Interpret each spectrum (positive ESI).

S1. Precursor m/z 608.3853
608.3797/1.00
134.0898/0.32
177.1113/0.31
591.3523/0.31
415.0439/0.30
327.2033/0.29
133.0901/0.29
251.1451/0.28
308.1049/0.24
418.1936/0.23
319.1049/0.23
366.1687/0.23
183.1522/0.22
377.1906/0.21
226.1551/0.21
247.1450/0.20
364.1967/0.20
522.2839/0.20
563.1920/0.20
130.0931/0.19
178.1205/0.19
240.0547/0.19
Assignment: Ion formula C26H58NO14+; adduct and structure open. A better scan would help confirm this. Eluted at 177 s.

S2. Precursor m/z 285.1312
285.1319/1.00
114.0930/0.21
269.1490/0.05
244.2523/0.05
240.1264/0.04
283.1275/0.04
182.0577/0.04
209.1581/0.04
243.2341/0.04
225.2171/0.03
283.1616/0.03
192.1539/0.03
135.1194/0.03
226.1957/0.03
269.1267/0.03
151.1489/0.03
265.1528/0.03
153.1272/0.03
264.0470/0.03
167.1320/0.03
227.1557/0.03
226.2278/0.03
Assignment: Best ion formula, uncertain: C12H22NaO6+. This ion alone may not settle the call. Eluted at 178 s.

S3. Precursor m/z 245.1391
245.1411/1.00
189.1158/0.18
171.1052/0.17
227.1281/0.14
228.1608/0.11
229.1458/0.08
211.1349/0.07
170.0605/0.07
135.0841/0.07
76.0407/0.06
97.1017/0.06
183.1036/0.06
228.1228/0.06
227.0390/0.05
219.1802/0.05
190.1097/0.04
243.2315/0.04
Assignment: Tentative formulas, best first: C13H17N4O+, score 0.89. The first would be C13H16N4O as [M+H]+. Under C13H17N4O+: assigned ions: 227.1281 C13H15N4+, 170.0605 C11H8NO+, 97.1017 C7H13+. Precursor loses H2O to 227.1281. Eluted at 179 s.

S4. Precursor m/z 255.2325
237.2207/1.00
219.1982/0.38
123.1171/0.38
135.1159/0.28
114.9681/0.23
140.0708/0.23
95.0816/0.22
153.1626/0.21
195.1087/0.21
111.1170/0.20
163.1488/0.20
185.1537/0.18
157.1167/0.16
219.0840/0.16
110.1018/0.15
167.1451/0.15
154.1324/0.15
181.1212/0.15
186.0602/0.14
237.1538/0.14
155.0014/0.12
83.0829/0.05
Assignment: Fragment formulas: 237.2207 C16H29O+, 135.1159 C10H15+, 123.1171 C9H15+. Likely formula C16H30O2 ([M+H]+, ion C16H31O2+). Eluted at 179 s.

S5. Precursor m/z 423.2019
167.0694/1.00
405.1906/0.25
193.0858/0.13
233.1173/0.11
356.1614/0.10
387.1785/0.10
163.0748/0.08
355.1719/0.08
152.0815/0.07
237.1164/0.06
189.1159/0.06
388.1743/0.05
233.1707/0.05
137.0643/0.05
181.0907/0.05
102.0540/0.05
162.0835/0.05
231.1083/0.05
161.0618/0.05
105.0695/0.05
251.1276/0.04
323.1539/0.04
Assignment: Main product ions: 405.1906 C22H29O7+, 387.1785 C22H27O6+, 233.1173 C14H17O3+, 193.0858 C11H13O3+, 167.0694 C9H11O3+, 163.0748 C10H11O2+. Best ion formula, uncertain: C22H31O8+. Eluted at 180 s.
Candidates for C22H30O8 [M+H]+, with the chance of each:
  5,5'-Dimethoxysecoisolariciresinol, COc1cc(CC(CO)C(CO)Cc2cc(OC)c(O)c(OC)c2)cc(OC)c1O 38%
  1,4-bis(3,4,5-trimethoxyphenyl)butane-1,4-diol, COc1cc(C(O)CCC(O)c2cc(OC)c(OC)c(OC)c2)cc(OC)c1OC 3%
  not listed 59%

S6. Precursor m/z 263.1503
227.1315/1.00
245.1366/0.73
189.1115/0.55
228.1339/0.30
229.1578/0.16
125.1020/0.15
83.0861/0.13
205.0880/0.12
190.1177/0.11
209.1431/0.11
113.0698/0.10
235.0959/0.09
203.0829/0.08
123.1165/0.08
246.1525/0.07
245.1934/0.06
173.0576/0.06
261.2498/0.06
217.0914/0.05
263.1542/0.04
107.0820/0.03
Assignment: Best ion formula, uncertain: C12H23O6+. A better scan would help confirm this. Eluted at 180 s.

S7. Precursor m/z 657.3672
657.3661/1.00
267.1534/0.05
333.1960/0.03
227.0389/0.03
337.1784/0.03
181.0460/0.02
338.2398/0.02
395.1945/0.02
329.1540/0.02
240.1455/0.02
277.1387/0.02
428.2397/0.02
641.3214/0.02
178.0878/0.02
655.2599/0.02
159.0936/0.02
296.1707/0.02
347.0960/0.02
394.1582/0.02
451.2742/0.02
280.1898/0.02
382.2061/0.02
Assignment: Best ion formula, uncertain: C28H58NaO15+. This ion alone may not settle the call. Eluted at 180 s.

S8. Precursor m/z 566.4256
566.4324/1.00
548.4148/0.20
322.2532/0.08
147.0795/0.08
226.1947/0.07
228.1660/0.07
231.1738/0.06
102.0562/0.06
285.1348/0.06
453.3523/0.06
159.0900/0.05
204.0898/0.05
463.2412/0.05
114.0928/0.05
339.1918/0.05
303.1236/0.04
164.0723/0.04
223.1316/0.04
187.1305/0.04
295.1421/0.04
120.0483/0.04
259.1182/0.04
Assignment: Precursor loses H2O to 548.4148. Eluted at 180 s.

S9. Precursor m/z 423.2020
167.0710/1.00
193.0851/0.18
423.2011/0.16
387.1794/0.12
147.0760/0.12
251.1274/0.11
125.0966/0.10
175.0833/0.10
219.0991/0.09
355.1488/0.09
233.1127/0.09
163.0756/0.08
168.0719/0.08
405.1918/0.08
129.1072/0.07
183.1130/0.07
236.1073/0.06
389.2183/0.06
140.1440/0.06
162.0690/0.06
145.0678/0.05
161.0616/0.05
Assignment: Best ion formula, uncertain: C22H31O8+. Eluted at 181 s.
Candidates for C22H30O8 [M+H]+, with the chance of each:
  5,5'-Dimethoxysecoisolariciresinol, COc1cc(CC(CO)C(CO)Cc2cc(OC)c(O)c(OC)c2)cc(OC)c1O 35%
  OCCCCC(Cc1cc(O)c(O)c(O)c1)C(CCO)Cc1cc(O)c(O)c(O)c1 3%
  not listed 62%

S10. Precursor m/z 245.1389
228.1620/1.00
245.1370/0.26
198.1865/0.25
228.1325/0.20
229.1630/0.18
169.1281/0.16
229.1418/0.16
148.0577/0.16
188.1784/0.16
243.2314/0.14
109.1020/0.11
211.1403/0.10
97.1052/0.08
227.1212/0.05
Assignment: Best ion formula, uncertain: C12H21O5+. A better scan would help confirm this. Some main peaks are unassigned, so the spectrum may be mixed. Eluted at 181 s.

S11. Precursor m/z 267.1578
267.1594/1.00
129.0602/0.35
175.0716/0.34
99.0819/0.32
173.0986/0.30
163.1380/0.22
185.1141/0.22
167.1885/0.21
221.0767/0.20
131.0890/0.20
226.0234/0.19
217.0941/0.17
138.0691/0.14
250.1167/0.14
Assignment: Ion formula C15H23O4+; adduct and structure open. A better scan would help confirm this. Some main peaks are unassigned, so the spectrum may be mixed. Eluted at 181 s.

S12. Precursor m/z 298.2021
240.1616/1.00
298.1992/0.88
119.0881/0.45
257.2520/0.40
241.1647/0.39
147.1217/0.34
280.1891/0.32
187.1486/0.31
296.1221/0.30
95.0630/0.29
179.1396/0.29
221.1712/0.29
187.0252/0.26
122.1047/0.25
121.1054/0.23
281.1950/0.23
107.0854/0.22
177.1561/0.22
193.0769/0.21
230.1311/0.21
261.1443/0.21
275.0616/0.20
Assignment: Fragments: 280.1891 C16H26NO3+, 187.1486 C14H19+, 107.0854 C8H11+. Best ion formula, uncertain: C16H28NO4+. Some main peaks are unassigned, so the spectrum may be mixed. Eluted at 184 s.

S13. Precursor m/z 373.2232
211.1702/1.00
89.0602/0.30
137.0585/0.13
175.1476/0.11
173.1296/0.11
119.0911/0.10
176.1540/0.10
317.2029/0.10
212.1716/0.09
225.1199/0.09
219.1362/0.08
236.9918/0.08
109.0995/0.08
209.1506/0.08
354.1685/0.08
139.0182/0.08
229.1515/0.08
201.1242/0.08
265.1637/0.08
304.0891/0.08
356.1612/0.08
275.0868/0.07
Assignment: Likely formula C19H32O7 ([M+H]+, ion C19H33O7+). A better scan would help confirm this. Eluted at 186 s.

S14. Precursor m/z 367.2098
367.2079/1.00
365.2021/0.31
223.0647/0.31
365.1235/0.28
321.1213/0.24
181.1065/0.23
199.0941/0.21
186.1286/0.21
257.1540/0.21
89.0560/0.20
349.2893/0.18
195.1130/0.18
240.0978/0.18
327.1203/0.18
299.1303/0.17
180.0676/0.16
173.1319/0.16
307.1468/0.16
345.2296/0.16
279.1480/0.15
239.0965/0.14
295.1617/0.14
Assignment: Best ion formula, uncertain: C16H27N6O4+. A better scan would help confirm this. Eluted at 187 s.

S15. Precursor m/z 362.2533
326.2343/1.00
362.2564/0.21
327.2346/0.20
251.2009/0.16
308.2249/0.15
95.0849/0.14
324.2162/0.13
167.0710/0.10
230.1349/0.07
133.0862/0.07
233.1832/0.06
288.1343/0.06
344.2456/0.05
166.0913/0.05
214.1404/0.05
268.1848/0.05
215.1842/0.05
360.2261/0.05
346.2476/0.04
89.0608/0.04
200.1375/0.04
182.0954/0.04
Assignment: Best ion formula, uncertain: C18H36NO6+. Eluted at 189 s.

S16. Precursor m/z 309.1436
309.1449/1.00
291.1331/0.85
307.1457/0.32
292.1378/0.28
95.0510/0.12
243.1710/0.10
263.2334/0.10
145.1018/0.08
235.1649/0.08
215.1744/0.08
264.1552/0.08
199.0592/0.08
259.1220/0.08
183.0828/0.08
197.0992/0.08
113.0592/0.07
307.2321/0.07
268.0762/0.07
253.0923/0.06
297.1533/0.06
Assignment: Best ion formula, uncertain: C15H21N2O5+. A better scan would help confirm this. Eluted at 189 s.

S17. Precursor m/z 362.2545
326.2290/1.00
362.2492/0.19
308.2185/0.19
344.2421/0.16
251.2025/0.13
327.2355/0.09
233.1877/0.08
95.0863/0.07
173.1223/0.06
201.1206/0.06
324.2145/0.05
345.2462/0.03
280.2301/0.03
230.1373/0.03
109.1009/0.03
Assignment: Ion formula C18H36NO6+; adduct and structure open. A better scan would help confirm this. Eluted at 190 s.

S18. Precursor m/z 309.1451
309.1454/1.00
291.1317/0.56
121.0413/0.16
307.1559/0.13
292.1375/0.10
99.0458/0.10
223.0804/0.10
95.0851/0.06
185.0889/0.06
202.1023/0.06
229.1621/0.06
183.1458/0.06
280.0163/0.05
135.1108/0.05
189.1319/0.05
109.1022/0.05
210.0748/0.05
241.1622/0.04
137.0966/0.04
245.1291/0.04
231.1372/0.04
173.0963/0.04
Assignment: Best ion formula, uncertain: C15H21N2O5+. A better scan would help confirm this. Eluted at 190 s.

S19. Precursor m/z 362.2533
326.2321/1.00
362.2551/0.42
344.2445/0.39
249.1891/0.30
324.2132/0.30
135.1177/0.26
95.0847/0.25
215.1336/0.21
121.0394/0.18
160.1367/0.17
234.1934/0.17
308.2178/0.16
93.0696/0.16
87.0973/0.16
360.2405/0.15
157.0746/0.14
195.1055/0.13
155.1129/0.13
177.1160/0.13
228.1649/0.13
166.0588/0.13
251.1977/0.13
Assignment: Ion formula C18H36NO6+; adduct and structure open. A better scan would help confirm this. Eluted at 192 s.

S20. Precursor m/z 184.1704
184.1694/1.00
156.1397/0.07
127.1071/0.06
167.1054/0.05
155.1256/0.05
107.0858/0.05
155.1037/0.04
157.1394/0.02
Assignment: Ion formula C11H22NO+; adduct and structure open. A better scan would help confirm this. Eluted at 193 s.

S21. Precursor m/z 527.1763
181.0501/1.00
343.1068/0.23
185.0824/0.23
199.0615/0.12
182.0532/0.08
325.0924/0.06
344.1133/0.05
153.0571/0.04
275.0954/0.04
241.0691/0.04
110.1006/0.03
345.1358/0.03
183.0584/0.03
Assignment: Likely formula C24H30O13 ([M+H]+, ion C24H31O13+). A better scan would help confirm this. Eluted at 193 s.
Candidates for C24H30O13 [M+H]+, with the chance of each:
  COc1cc(C(=O)OCC2OC(Oc3cc(OC)c(OC)c(OC)c3)C(O)C(O)C2O)cc(OC)c1O 17%
  COc1cc(OC)c(OC2OC(COC(=O)c3cc(OC)c(O)c(OC)c3)C(O)C(O)C2O)c(OC)c1 (in silico) 3%
  not listed 80%

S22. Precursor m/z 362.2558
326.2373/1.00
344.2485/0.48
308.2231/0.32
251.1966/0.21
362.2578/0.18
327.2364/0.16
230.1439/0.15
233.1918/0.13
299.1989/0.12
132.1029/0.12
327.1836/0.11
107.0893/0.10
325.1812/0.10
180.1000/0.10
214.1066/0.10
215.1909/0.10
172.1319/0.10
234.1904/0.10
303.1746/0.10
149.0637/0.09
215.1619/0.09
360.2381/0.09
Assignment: Ion formula C18H36NO6+; adduct and structure open. A better scan would help confirm this. Eluted at 193 s.

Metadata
Species: Homo sapiens
MS platform: maXis
Preparation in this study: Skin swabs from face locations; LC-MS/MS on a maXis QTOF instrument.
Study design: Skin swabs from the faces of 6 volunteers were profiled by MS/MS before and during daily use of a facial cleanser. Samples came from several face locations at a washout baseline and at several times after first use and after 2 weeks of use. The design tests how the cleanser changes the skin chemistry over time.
Time: day 14, 0 hours after use
Treatment: Colgate facial cleanser
Material: facial skin swab
Project: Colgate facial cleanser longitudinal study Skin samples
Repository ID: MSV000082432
